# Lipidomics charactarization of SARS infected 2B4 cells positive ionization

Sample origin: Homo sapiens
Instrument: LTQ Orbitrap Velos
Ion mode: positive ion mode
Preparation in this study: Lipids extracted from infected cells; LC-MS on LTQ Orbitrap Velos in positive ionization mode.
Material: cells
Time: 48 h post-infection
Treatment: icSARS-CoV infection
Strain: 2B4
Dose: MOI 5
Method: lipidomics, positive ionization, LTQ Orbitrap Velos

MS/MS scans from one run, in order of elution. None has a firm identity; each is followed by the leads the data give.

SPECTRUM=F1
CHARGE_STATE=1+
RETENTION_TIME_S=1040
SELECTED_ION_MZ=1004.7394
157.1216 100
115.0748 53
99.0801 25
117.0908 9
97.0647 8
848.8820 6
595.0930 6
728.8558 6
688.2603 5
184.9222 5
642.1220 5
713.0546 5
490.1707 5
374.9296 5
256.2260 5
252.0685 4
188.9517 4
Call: Fragments with one fitting formula: 157.1216 C9H17O2+, 117.0908 C6H13O2+, 115.0748 C6H11O2+, 99.0801 C6H11O+, 97.0647 C6H9O+. No confident formula. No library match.

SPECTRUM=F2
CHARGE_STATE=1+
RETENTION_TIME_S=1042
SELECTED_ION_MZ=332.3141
122.0278 100
284.2560 98 [C17H34NO2+ (loss of C2H8O)]
314.2805 64
74.0832 5
296.3534 4
118.0223 4
288.3251 4
86.1195 3
285.1147 3
270.2222 1
315.3026 1
Call: Tentative composition C19H42NO3+. A better scan would help confirm this.
Ranked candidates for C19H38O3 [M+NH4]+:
methyl 8-hydroxyoctadecanoate, CCCCCCCCCCC(O)CCCCCCC(=O)OC: 0.08
methyl 10-hydroxyoctadecanoate, CCCCCCCCC(O)CCCCCCCCC(=O)OC: 0.05
methyl (9R)-9-hydroxyoctadecanoate, CCCCCCCCCC(O)CCCCCCCC(=O)OC: 0.04
Octadecanoic acid, 7-hydroxy-, methyl ester, CCCCCCCCCCCC(O)CCCCCC(=O)OC: 0.04
methyl 13-hydroxyoctadecanoate, CCCCCC(O)CCCCCCCCCCCC(=O)OC: 0.03
not listed: 0.76

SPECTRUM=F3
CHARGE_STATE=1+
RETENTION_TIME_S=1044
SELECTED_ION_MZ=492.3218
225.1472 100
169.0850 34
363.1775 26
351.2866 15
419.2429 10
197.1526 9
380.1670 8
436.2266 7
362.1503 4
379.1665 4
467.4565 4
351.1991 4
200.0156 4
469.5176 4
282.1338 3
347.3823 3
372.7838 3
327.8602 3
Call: Tentative composition C28H47NO4P+. A better scan would help confirm this.

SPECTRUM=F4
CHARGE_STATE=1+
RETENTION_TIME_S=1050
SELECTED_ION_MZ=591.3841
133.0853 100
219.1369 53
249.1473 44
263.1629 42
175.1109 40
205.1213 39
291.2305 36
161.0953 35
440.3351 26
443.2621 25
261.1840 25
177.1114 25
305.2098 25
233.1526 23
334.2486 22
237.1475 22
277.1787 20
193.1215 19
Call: Fragments with one fitting formula: 133.0853 C6H13O3+. Formula candidates: C34H55O8+ (score 0.18, explains 95%). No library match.

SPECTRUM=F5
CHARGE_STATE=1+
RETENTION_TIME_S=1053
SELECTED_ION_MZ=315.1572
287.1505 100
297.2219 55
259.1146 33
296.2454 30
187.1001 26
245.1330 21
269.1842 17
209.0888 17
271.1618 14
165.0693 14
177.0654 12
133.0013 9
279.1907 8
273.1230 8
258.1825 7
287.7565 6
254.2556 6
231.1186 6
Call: Tentative composition C19H23O4+. A better scan would help confirm this.

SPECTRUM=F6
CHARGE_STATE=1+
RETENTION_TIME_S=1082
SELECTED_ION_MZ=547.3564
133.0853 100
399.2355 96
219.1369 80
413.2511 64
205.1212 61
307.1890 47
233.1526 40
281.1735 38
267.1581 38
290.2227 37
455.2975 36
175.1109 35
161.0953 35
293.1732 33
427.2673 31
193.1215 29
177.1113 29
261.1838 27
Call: Fragments with one fitting formula: 133.0853 C6H13O3+. Formula candidates: C27H51N2O9+ (score 0.36, explains 95%). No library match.

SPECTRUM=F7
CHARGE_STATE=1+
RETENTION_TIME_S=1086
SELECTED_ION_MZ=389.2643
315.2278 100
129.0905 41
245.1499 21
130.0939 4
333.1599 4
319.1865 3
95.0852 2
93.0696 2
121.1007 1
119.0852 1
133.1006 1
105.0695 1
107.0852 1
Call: Fragments with one fitting formula: 129.0905 C7H13O2+. Formula candidates: C22H38NaO4+ (score 0.17, explains 89%). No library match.

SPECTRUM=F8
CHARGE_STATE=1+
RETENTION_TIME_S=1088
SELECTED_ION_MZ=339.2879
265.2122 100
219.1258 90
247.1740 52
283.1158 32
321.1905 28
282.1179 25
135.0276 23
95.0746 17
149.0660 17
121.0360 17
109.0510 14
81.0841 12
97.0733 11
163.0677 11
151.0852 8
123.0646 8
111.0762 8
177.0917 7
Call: Composition C21H39O3+; not identified further. A better scan would help confirm this. Much of the strong signal is not assigned to this ion.

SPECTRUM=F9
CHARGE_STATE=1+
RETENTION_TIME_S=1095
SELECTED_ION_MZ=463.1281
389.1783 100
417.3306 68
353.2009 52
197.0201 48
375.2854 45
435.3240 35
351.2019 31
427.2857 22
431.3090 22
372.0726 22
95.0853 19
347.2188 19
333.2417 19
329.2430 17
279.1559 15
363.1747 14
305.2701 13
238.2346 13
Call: Fragments with one fitting formula: 95.0853 C7H11+. No confident formula. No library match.

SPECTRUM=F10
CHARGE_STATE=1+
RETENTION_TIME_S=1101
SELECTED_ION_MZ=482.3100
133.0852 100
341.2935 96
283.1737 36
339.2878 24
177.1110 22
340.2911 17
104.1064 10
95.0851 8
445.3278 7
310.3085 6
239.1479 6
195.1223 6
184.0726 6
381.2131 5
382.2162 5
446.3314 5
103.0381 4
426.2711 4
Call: Precursor loses C2H8NO4P to 341.2935. Fragments with one fitting formula: 133.0852 C6H13O3+, 104.1064 C5H14NO+, 95.0851 C7H11+. No confident formula. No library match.

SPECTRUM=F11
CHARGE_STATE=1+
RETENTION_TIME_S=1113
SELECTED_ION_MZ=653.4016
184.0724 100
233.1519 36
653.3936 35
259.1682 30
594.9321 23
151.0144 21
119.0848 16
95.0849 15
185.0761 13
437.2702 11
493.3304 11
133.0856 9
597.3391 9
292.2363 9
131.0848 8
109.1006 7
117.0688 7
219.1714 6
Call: Fragments with one fitting formula: 133.0856 C6H13O3+, 131.0848 C10H11+, 119.0848 C9H11+, 117.0688 C9H9+, 109.1006 C8H13+, 95.0849 C7H11+. No confident formula. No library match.

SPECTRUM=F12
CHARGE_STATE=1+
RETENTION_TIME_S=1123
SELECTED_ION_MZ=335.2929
95.0852 100 [C7H11+]
109.1007 67 [C8H13+]
335.2925 59 [precursor]
123.1163 52 [C9H15+]
286.2999 27
317.2823 23 [C22H37O+ (loss of H2O)]
121.1006 20 [C9H13+]
137.1319 18 [C10H17+]
135.1162 17 [C10H15+]
161.1317 15 [C12H17+]
107.0851 15 [C8H11+]
97.1009 12 [C7H13+]
149.1315 10 [C11H17+]
133.1006 10 [C10H13+]
93.0695 10 [C7H9+]
163.1473 9 [C12H19+]
141.1265 9 [C9H17O+]
119.0849 9 [C9H11+]
Call: Ion C22H39O2+, likely [M+H]+ of C22H38O2; structure open.

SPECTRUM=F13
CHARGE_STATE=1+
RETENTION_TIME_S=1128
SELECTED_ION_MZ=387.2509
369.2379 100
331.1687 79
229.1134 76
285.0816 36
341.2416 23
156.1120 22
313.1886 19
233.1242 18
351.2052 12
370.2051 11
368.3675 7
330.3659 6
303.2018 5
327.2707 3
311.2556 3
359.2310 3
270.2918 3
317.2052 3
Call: Tentative composition C24H35O4+. A better scan would help confirm this. Much of the strong signal is not assigned to this ion.

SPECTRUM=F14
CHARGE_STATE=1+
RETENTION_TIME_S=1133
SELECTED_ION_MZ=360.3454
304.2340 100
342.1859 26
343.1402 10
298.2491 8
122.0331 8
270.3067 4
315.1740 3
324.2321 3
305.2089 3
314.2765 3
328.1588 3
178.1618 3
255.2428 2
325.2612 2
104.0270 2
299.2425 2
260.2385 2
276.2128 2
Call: Tentative composition C21H46NO3+. Much of the strong signal is not assigned to this ion.

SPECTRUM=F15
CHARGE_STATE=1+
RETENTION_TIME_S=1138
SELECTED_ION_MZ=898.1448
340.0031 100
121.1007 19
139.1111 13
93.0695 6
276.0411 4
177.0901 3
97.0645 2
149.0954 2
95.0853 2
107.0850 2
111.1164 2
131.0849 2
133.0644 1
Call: Fragments with one fitting formula: 139.1111 C9H15O+, 121.1007 C9H13+, 93.0695 C7H9+. No confident formula. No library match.
